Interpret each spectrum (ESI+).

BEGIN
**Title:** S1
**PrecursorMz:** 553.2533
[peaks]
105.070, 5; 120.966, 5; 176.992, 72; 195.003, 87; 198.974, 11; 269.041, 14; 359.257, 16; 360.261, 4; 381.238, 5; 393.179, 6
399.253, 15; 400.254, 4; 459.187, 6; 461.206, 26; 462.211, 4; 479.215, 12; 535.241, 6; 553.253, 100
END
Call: Probably LPG 20:5, C26H43O9P, as [M+Na]+. Confidence 0.81. tR 6.8 min.
Peak formulas, by exact mass: m/z 553.253 C26H43NaO9P+ (precursor) | m/z 479.215 C23H37NaO7P+ loss of C3H6O2 | m/z 461.206 C23H35NaO6P+ loss of C3H8O3 | m/z 399.253 C25H35O4+ | m/z 393.179 C19H31NaO5P+ | m/z 359.257 C23H35O3+ | m/z 269.041 C6H15NaO8P+ | m/z 195.003 C3H9NaO6P+ | m/z 176.992 C3H7NaO5P+ | m/z 105.070 C8H9+

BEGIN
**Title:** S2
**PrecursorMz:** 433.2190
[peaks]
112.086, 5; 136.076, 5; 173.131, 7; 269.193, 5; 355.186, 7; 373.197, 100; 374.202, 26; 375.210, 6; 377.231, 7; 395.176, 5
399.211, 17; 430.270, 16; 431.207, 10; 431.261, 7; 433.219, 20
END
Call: Composition C22H34NaO7+; not identified further. A better scan would help confirm this. tR 5.4 min.

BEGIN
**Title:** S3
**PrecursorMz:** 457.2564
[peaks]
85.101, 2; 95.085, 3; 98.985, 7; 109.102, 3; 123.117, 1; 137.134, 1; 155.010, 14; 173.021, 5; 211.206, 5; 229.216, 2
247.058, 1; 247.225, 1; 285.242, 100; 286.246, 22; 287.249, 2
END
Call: Tentatively the lipid LPG 14:0 (C20H41O9P, [M+H]+). Confidence 0.68. tR 6.6 min.
Peak formulas, by exact mass: m/z 285.242 C17H33O3+ | m/z 211.206 C14H27O+ | m/z 173.021 C3H10O6P+ | m/z 155.010 C3H8O5P+ | m/z 98.985 H4O4P+

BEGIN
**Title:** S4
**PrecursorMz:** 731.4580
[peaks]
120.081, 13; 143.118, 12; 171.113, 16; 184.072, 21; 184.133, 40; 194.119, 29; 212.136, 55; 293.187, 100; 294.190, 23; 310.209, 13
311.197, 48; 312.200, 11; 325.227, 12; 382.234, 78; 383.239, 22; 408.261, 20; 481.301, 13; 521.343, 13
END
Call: Low-mass fragments fit 171.113 C8H15N2O2+, 143.118 C7H15N2O+, 120.081 C8H10N+. No formula scored well. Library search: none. tR 5.7 min.

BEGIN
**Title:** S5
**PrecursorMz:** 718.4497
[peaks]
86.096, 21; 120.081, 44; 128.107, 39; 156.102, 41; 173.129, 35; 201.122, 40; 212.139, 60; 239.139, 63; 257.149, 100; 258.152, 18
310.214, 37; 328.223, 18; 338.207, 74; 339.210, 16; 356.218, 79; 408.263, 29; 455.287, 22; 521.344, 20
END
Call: Low-mass fragments fit 173.129 C8H17N2O2+, 156.102 C8H14NO2+, 128.107 C7H14NO+, 120.081 C8H10N+, 86.096 C5H12N+. Possible markers: 120.081 (phenylalanine immonium), 86.096 (leucine or isoleucine immonium). No formula scored well. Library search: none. tR 5.5 min.

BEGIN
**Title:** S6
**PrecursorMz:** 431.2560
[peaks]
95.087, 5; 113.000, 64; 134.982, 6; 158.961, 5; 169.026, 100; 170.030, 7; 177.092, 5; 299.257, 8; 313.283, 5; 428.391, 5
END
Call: Tentative composition C27H36NaO3+. This ion alone may not settle the call. Confidence 0.79. tR 7.8 min.
Peak formulas, by exact mass: m/z 177.092 C11H13O2+ | m/z 169.026 C9H6NaO2+

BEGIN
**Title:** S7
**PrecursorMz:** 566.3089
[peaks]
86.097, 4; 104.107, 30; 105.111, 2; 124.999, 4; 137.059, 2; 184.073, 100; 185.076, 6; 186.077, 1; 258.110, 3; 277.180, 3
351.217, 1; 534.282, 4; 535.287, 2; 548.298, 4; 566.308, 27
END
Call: Tentative composition C26H49NO10P+. Confidence 0.63. tR 5.3 min.
Peak formulas, by exact mass: m/z 566.308 C26H49NO10P+ (precursor) | m/z 534.282 C25H45NO9P+ loss of CH4O | m/z 184.073 C5H15NO4P+ | m/z 104.107 C5H14NO+

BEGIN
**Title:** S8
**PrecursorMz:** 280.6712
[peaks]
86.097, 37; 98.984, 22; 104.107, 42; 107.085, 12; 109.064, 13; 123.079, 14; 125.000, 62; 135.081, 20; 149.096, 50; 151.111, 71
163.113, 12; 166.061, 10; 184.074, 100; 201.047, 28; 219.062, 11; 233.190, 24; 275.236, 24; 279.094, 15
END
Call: No formula scored well. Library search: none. tR 5.6 min.

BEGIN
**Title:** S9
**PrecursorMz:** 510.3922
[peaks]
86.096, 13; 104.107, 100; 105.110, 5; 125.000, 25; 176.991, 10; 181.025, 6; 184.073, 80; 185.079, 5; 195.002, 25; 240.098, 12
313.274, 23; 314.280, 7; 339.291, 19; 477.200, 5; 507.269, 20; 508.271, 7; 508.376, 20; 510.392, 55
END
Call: Probably LPC O-18:0, C26H56NO6P, as [M+H]+. Confidence 0.71. tR 7.5 min.
Peak formulas, by exact mass: m/z 510.392 C26H57NO6P+ (precursor) | m/z 313.274 C19H37O3+ | m/z 184.073 C5H15NO4P+ | m/z 125.000 C2H6O4P+ | m/z 104.107 C5H14NO+ | m/z 86.096 C5H12N+

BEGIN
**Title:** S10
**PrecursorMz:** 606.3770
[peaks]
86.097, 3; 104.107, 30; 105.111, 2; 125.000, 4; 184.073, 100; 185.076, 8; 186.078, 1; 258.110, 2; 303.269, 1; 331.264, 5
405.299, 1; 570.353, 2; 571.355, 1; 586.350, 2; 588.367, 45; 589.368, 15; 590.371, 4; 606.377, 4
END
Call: Precursor loses H2O to 588.367. Low-mass fragments fit 104.107 C5H14NO+. Possible markers: 104.107 (choline). No formula scored well. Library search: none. tR 5.4 min.

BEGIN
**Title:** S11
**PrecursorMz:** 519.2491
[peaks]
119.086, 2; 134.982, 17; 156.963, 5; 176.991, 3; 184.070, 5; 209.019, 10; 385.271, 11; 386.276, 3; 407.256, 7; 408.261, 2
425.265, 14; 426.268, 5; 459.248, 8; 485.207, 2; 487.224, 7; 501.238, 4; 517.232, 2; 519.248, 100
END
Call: Precursor loses H2O to 501.238, CH4O to 487.224. Low-mass fragments fit 119.086 C9H11+. No formula scored well. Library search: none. tR 7.7 min.

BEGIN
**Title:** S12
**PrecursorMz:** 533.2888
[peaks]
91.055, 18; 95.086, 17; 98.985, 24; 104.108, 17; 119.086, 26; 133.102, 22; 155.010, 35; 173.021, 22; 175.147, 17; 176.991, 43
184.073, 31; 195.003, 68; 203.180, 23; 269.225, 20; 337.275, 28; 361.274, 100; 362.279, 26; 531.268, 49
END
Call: Low-mass fragments fit 133.102 C10H13+, 119.086 C9H11+, 95.086 C7H11+. No formula scored well. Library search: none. tR 7.2 min.

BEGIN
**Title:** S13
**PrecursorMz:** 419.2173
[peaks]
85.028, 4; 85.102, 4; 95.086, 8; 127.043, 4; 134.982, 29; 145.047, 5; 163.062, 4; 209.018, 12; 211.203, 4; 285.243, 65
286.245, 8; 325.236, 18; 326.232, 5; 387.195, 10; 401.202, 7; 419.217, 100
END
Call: Likely formula C18H37O7P ([M+Na]+, ion C18H37NaO7P+). Class: Glycerophospholipids. Confidence 0.86. tR 7.1 min.
Candidates for C18H37O7P [M+Na]+, with the chance of each: 15% CCCCCCCCCCCCCC(=O)OCC(O)COP(=O)(O)OC (in silico) | 4% CCCCCCCCCCCCCC(=O)OC(CO)COP(=O)(O)OC (in silico) | 81% other
Peak formulas, by exact mass: m/z 419.217 C18H37NaO7P+ (precursor) | m/z 325.236 C17H34NaO4+ loss of CH3O3P | m/z 285.243 C17H33O3+ | m/z 209.018 C4H11NaO6P+ | m/z 145.047 C4H10NaO4+ | m/z 134.982 CH5NaO4P+ | m/z 95.086 C7H11+ | m/z 85.028 C4H5O2+

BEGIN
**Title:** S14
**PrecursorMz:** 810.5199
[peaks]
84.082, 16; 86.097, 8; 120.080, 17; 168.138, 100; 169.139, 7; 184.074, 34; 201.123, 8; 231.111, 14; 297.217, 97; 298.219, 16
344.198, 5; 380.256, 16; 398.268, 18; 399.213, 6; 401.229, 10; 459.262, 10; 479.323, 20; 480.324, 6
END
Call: Low-mass fragments fit 168.138 C10H18NO+, 120.080 C8H10N+, 86.097 C5H12N+. Possible markers: 120.080 (phenylalanine immonium). No formula scored well. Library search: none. tR 5.8 min.

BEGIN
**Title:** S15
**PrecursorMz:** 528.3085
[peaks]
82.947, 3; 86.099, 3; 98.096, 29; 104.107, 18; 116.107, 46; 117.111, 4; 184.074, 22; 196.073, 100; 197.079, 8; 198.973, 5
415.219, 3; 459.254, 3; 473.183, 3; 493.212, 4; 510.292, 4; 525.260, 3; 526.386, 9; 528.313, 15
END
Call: Low-mass fragments fit 116.107 C6H14NO+, 104.107 C5H14NO+, 98.096 C6H12N+. Possible markers: 104.107 (choline). Formula candidates: C27H47NO7P+ (59% of fragment height). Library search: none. tR 6.0 min.

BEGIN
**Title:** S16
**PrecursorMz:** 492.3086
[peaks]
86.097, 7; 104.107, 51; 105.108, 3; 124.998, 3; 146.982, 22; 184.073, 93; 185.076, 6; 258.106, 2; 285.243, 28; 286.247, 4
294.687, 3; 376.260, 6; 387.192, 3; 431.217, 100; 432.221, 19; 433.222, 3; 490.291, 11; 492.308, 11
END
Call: Composition C24H47NO7P+; not identified further. Class: Glycerophospholipids. Confidence 1.00. tR 6.0 min.
Peak formulas, by exact mass: m/z 492.308 C24H47NO7P+ (precursor) | m/z 285.243 C17H33O3+ | m/z 184.073 C5H15NO4P+ | m/z 104.107 C5H14NO+ | m/z 86.097 C5H12N+

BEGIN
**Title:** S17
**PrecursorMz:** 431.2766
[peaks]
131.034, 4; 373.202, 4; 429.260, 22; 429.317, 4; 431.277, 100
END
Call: Tentative composition C24H40NaO5+. tR 5.7 min.

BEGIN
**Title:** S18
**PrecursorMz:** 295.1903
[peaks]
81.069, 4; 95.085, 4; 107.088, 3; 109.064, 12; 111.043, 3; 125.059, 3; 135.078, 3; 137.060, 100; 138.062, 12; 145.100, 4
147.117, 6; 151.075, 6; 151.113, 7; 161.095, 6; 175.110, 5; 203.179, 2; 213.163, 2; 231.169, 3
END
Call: Tentative composition C17H27O4+. A better scan would help confirm this. Confidence 0.76. tR 6.4 min.
Peak formulas, by exact mass: m/z 151.113 C10H15O+ | m/z 151.075 C9H11O2+ | m/z 147.117 C11H15+ | m/z 137.060 C8H9O2+ | m/z 109.064 C7H9O+

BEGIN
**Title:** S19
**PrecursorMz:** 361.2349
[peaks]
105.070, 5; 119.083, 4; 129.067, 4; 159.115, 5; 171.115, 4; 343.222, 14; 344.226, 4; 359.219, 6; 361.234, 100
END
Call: Composition C20H34NaO4+; not identified further. tR 6.0 min.

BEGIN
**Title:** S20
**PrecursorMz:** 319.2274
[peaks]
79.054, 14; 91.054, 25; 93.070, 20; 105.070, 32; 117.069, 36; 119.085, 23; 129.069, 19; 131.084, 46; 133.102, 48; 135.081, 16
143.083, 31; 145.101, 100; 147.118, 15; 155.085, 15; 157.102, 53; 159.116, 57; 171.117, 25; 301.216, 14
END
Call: Likely formula C20H30O3 ([M+H]+, ion C20H31O3+). Confidence 0.79. tR 5.6 min.
Peak formulas, by exact mass: m/z 301.216 C20H29O2+ loss of H2O | m/z 171.117 C13H15+ | m/z 159.116 C12H15+ | m/z 157.102 C12H13+ | m/z 155.085 C12H11+ | m/z 147.118 C11H15+ | m/z 145.101 C11H13+ | m/z 135.081 C9H11O+ | m/z 133.102 C10H13+ | m/z 119.085 C9H11+ | m/z 117.069 C9H9+ | m/z 105.070 C8H9+ | m/z 93.070 C7H9+ | m/z 91.054 C7H7+ | m/z 79.054 C6H7+

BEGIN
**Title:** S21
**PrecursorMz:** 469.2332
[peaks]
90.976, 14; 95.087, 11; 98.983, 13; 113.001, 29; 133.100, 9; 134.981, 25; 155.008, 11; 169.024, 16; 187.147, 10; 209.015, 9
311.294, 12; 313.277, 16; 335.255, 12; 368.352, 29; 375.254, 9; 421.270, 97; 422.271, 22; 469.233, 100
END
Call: No formula scored well. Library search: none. tR 7.2 min.

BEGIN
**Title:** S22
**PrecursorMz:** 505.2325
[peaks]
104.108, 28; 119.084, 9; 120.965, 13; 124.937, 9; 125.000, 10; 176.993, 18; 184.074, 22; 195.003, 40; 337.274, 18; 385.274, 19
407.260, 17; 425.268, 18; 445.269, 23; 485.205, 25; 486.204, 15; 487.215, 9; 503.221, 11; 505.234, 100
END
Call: Precursor loses HPO3 to 425.268. No formula scored well. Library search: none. tR 7.2 min.

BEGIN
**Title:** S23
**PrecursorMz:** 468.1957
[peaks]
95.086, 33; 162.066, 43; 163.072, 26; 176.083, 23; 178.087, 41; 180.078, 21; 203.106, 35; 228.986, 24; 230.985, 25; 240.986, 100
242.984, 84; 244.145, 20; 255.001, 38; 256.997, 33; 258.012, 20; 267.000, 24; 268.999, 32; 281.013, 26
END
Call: Low-mass fragments fit 95.086 C7H11+. No formula scored well. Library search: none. tR 5.4 min.

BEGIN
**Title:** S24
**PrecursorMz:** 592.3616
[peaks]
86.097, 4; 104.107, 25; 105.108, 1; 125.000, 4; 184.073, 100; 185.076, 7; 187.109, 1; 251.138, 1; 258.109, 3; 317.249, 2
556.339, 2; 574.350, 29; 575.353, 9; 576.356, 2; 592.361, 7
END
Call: Tentative composition C29H55NO9P+. Confidence 0.60. tR 5.8 min.
Peak formulas, by exact mass: m/z 592.361 C29H55NO9P+ (precursor) | m/z 574.350 C29H53NO8P+ loss of H2O | m/z 184.073 C5H15NO4P+ | m/z 104.107 C5H14NO+ | m/z 86.097 C5H12N+

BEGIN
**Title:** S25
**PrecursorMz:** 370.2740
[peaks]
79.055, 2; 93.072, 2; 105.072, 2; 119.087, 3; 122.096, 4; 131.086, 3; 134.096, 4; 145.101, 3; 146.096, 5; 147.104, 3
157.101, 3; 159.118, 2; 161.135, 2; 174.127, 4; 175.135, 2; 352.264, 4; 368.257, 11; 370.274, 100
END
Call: Composition C24H36NO2+; not identified further. Confidence 0.99. tR 7.1 min.
Peak formulas, by exact mass: m/z 370.274 C24H36NO2+ (precursor) | m/z 352.264 C24H34NO+ loss of H2O | m/z 175.135 C12H17N+• | m/z 159.118 C12H15+ | m/z 157.101 C12H13+ | m/z 147.104 C10H13N+• | m/z 146.096 C10H12N+ | m/z 145.101 C11H13+ | m/z 134.096 C9H12N+ | m/z 131.086 C10H11+ | m/z 122.096 C8H12N+ | m/z 79.055 C6H7+

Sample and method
Organism or sample type: Kyphosus vaigiensis
Mass spectrometer: maXis
Preparation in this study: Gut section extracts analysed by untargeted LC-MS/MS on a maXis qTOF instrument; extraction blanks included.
This injection: material: gut (foregut or midgut); setting: wild-caught; treatment: wild diet
Project: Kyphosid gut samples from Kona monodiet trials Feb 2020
Keywords: fish, seaweed, digestion, metabolomics
